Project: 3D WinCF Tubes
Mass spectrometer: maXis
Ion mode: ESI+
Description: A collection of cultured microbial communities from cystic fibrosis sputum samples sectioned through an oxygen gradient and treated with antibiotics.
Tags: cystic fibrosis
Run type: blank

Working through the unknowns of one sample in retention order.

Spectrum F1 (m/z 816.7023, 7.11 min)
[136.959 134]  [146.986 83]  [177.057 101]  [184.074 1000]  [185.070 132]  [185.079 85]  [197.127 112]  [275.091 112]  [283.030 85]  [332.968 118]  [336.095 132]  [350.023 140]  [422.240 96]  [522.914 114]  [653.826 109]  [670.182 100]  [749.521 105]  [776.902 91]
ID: Ion formula probably C47H96N2O6P+. The selected precursor is its M+1 isotope peak.

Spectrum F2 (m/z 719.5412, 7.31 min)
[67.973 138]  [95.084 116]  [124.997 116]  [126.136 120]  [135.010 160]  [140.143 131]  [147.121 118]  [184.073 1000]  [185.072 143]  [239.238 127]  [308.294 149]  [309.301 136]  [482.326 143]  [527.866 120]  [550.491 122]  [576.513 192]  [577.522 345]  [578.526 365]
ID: Ion formula probably C39H77NO8P+. The selected precursor is its M+1 isotope peak.

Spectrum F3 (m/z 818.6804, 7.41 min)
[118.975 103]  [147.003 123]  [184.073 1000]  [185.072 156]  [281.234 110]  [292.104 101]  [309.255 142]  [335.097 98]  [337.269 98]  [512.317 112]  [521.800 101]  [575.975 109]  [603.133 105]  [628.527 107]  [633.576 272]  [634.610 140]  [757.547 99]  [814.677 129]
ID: A weak lead: PC O-38:2, C46H90NO7P, [M+NH4]+. The selected precursor is its M+1 isotope peak.
